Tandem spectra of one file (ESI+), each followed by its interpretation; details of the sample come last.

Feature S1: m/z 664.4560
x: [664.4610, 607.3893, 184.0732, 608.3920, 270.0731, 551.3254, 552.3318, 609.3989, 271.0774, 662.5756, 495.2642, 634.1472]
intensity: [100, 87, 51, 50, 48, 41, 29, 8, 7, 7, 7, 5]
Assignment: Best ion formula, uncertain: C34H67NO9P+. Likely class: Glycerophospholipids. Eluted at 376 s.
Peak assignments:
  184.0732 = C5H15NO4P+
  270.0731 = C8H17NO7P+
  552.3318 = C26H51NO9P+
  608.3920 = C30H59NO9P+ (C4H8 lost)
  664.4610 = C34H67NO9P+ (precursor)

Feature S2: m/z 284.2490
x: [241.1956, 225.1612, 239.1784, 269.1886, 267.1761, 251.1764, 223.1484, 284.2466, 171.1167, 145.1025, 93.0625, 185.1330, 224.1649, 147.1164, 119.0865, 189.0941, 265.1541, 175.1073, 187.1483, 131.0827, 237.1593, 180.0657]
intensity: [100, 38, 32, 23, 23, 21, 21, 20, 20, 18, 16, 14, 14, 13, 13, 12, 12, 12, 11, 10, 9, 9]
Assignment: Unknown. Eluted at 380 s.

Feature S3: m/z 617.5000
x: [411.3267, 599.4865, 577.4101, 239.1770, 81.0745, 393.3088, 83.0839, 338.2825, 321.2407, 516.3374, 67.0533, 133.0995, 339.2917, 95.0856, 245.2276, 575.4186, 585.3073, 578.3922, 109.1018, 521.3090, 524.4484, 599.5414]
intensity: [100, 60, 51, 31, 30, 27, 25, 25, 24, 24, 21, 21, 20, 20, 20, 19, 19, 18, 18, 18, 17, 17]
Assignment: By mass alone: 109.1018 C8H13+, 95.0856 C7H11+. Eluted at 380 s.

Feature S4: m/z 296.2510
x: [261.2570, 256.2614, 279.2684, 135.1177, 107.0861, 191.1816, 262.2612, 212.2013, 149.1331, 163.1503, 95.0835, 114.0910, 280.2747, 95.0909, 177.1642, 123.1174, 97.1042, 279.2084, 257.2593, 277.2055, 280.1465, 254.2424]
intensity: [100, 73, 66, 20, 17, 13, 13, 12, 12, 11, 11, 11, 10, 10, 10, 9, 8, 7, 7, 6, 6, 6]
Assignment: Unassigned. Eluted at 380 s.

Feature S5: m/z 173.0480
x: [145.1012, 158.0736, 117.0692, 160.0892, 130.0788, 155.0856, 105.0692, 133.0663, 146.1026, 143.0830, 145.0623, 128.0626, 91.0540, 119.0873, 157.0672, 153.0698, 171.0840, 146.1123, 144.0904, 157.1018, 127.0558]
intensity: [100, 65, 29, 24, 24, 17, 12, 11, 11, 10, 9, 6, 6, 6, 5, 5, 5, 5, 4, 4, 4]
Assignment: By mass alone: 91.0540 C7H7+. Eluted at 388 s.

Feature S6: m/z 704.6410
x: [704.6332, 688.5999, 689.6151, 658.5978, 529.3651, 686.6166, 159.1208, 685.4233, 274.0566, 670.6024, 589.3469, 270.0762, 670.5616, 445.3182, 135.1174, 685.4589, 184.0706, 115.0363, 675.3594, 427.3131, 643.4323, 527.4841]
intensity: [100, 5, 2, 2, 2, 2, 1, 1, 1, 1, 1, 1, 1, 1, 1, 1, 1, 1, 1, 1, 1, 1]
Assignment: Precursor loses C2H6O to 658.5978. By mass alone: 135.1174 C10H15+. Eluted at 389 s.

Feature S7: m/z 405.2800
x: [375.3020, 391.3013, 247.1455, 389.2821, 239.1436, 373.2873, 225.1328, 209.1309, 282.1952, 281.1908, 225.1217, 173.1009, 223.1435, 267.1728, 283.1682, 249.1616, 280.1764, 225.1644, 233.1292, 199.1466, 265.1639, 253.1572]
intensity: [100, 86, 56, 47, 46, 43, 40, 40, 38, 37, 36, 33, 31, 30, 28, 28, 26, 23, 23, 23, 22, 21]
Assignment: No confident match or formula. Eluted at 391 s.

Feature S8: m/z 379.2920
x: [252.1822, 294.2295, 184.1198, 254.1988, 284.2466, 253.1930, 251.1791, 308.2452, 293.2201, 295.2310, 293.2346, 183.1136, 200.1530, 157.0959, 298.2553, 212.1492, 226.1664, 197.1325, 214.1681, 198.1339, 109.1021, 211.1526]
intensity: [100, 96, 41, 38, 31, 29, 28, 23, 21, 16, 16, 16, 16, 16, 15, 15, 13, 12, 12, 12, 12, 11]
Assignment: By mass alone: 109.1021 C8H13+. Eluted at 392 s.

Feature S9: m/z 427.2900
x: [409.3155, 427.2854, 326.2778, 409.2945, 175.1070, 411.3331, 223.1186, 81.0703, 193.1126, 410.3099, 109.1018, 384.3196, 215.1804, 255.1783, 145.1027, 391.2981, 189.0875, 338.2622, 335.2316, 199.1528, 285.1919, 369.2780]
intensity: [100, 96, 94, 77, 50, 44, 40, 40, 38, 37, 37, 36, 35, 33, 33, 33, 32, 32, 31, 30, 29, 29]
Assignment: By mass alone: 109.1018 C8H13+, 81.0703 C6H9+. Eluted at 395 s.

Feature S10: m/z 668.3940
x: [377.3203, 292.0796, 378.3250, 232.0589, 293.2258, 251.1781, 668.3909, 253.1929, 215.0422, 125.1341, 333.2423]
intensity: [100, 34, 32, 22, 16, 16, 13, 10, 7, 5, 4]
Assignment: Formula candidates: C35H59NO9P+ 0.28. Eluted at 396 s.

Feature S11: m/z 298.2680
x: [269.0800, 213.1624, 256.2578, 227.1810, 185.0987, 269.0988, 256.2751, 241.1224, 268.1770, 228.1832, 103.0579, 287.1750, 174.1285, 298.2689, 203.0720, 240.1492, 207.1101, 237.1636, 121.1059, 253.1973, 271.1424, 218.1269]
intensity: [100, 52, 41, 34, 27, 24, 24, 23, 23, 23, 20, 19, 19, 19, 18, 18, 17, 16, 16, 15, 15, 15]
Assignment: Precursor loses C2H2O to 256.2578. Eluted at 397 s.

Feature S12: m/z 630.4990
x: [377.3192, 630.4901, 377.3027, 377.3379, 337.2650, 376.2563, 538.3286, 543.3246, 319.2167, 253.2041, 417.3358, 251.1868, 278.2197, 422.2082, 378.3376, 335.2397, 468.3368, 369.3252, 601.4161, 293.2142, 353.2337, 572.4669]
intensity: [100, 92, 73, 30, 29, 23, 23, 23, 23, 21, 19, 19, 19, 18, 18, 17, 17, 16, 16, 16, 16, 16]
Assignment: No confident match or formula. Eluted at 404 s.

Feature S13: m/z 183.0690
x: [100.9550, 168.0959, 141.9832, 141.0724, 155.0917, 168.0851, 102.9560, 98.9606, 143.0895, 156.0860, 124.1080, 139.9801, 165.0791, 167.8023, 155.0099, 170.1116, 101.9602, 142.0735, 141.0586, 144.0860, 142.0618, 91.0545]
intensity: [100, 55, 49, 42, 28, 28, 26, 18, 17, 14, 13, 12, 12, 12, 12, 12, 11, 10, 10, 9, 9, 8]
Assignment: Precursor loses C2H2O to 141.0586. By mass alone: 91.0545 C7H7+. Eluted at 405 s.

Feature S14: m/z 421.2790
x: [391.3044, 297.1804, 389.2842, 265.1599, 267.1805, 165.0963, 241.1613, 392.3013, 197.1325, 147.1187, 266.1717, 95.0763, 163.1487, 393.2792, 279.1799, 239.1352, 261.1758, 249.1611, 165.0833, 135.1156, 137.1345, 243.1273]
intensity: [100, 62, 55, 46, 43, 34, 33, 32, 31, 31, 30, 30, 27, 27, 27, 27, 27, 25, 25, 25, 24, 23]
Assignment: By mass alone: 163.1487 C12H19+. Eluted at 409 s.

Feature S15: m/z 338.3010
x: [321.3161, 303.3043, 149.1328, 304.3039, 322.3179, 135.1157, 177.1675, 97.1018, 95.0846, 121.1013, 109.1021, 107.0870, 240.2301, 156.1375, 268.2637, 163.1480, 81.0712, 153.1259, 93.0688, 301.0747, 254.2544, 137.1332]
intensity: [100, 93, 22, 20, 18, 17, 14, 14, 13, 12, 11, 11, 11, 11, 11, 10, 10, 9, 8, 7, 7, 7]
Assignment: By mass alone: 137.1332 C10H17+, 121.1013 C9H13+, 109.1021 C8H13+, 97.1018 C7H13+. Eluted at 411 s.

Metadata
Organism: Lecanicillium psalliotae
Instrument: Xevo TQ MS
Study design: Pure cultures of the hyperparasitic fungus Lecanicillium psalliotae were grown on different solid substrates (oats, brown rice, white rice, coffee) to compare their metabolite profiles. Runs include blanks and a pooled QC.
Run details: medium: brown rice; strain: H35
Study: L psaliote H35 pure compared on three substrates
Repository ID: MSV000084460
